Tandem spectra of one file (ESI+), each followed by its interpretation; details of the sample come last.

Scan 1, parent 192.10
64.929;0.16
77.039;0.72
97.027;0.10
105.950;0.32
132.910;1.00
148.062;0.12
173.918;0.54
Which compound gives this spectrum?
Likely inorganic or metal-containing ion. This scan alone may not settle the call. Confidence 0.78. Eluted at 3.7 min.

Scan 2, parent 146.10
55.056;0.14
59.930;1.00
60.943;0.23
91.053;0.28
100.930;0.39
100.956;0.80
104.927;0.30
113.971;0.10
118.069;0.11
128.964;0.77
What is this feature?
Likely inorganic or metal-containing ion. Confidence 0.80. Eluted at 3.7 min.

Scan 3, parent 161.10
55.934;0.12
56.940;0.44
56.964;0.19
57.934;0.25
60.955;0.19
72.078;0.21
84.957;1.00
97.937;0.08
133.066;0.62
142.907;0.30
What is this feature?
Likely inorganic or metal-containing ion. This scan alone may not settle the call. Confidence 0.78. Eluted at 3.7 min.

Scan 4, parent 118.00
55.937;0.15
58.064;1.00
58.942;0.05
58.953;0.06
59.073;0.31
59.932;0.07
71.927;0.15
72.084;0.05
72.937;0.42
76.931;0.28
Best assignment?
Likely inorganic or metal-containing ion. Confidence 0.80. Eluted at 3.7 min.

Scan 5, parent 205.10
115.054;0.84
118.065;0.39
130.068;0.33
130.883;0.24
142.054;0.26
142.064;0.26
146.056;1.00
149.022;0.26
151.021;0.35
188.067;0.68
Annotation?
Fragments with one fitting formula: 115.054 C9H7+. Eluted at 3.7 min.

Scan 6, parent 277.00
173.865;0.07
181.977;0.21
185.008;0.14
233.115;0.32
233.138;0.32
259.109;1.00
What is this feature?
Likely inorganic or metal-containing ion. This scan alone may not settle the call. Confidence 0.78. Eluted at 3.8 min.

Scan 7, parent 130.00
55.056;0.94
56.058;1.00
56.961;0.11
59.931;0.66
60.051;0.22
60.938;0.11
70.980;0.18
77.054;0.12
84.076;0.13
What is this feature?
Likely inorganic or metal-containing ion. This scan alone may not settle the call. Confidence 0.78. Eluted at 3.8 min.

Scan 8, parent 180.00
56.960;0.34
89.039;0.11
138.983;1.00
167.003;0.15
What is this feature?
Likely inorganic or metal-containing ion. This scan alone may not settle the call. Confidence 0.78. Eluted at 3.8 min.

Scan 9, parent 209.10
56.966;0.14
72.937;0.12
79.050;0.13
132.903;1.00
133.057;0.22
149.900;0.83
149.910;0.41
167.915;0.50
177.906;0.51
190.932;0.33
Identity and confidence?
Likely inorganic or metal-containing ion. This scan alone may not settle the call. Confidence 0.78. Eluted at 3.8 min.

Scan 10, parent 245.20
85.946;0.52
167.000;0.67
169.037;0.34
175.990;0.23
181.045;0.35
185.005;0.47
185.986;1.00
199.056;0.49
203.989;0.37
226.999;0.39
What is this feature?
Likely inorganic or metal-containing ion. This scan alone may not settle the call. Confidence 0.78. Eluted at 3.8 min.

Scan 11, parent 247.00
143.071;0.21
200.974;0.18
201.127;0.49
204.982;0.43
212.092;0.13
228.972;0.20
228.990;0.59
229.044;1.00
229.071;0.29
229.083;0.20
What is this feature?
Likely inorganic or metal-containing ion. This scan alone may not settle the call. Confidence 0.78. Eluted at 3.8 min.

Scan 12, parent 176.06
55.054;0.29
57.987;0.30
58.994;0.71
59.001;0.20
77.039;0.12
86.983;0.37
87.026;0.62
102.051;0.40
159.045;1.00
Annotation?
Likely inorganic or metal-containing ion. This scan alone may not settle the call. Confidence 0.78. Eluted at 3.8 min.

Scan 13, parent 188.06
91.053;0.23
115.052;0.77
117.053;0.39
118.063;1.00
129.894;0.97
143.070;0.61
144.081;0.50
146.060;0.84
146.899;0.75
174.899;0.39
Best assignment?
Likely inorganic or metal-containing ion. This scan alone may not settle the call. Confidence 0.78. Eluted at 3.8 min.

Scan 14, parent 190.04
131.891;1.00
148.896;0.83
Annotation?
Likely inorganic or metal-containing ion. This scan alone may not settle the call. Confidence 0.78. Eluted at 3.8 min.

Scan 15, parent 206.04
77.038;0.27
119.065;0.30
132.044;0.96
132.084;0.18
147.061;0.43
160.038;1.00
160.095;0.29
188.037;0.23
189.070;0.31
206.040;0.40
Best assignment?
No confident match or formula. Eluted at 3.8 min.

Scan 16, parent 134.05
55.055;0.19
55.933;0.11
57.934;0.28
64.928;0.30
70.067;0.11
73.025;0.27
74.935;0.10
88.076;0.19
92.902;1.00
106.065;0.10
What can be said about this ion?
Likely inorganic or metal-containing ion. This scan alone may not settle the call. Confidence 0.78. Eluted at 3.8 min.

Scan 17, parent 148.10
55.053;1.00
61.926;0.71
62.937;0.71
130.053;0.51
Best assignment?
Likely inorganic or metal-containing ion. This scan alone may not settle the call. Confidence 0.77. Eluted at 3.8 min.

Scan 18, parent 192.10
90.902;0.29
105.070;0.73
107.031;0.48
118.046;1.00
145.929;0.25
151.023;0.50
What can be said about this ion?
Likely inorganic or metal-containing ion. This scan alone may not settle the call. Confidence 0.78. Eluted at 3.8 min.

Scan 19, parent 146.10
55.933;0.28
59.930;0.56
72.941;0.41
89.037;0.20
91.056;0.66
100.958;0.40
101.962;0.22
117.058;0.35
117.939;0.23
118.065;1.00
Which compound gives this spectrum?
Likely inorganic or metal-containing ion. This scan alone may not settle the call. Confidence 0.78. Eluted at 3.8 min.

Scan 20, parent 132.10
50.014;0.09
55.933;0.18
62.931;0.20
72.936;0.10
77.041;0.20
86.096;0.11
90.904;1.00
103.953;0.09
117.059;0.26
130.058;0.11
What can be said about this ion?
Fragments with one fitting formula: 86.096 C5H12N+. The spectrum may be mixed. Eluted at 3.8 min.

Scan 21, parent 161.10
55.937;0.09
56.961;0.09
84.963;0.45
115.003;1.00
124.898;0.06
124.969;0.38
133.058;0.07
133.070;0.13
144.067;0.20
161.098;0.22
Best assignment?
Likely inorganic or metal-containing ion. This scan alone may not settle the call. Confidence 0.78. Eluted at 3.8 min.

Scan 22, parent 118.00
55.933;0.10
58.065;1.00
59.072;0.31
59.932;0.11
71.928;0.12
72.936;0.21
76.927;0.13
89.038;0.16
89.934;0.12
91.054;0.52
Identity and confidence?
Likely inorganic or metal-containing ion. This scan alone may not settle the call. Confidence 0.78. Eluted at 3.8 min.

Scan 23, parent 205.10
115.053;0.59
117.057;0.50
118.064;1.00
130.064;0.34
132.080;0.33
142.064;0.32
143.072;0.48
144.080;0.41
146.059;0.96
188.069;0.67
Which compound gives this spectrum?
Not annotated. Eluted at 3.8 min.

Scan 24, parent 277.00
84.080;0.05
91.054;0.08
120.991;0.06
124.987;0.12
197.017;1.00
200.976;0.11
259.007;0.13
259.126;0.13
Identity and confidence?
Likely inorganic or metal-containing ion. This scan alone may not settle the call. Confidence 0.78. Eluted at 3.8 min.

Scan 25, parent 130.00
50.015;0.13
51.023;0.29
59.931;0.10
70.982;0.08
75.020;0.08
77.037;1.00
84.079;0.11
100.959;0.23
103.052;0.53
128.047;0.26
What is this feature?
Likely inorganic or metal-containing ion. This scan alone may not settle the call. Confidence 0.78. Eluted at 3.8 min.

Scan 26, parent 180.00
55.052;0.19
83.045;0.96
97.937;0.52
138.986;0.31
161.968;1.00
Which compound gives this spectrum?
Likely inorganic or metal-containing ion. This scan alone may not settle the call. Confidence 0.78. Eluted at 3.8 min.

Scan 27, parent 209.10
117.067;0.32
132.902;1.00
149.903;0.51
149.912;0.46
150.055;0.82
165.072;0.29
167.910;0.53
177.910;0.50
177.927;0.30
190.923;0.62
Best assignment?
Likely inorganic or metal-containing ion. This scan alone may not settle the call. Confidence 0.78. Eluted at 3.8 min.

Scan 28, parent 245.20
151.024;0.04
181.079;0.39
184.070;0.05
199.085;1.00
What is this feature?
Likely inorganic or metal-containing ion. This scan alone may not settle the call. Confidence 0.78. Eluted at 3.8 min.

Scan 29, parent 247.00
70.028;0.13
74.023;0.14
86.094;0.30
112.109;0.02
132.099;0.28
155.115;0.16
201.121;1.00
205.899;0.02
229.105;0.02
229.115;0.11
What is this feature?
Likely inorganic or metal-containing ion. This scan alone may not settle the call. Confidence 0.78. Eluted at 3.8 min.

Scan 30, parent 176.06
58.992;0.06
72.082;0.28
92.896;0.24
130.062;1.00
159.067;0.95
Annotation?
Likely inorganic or metal-containing ion. This scan alone may not settle the call. Confidence 0.78. Eluted at 3.8 min.

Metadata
Sample origin: Mus musculus
Instrument: ABI Sciex 5600 TripleTOF
Sample metadata: material: serum; genotype: wild type; treatment: untreated control; chromatography: Reversed phase; ACQUITY UPLC BEH C18 (100 x 2.1mm,1.7um)
Project: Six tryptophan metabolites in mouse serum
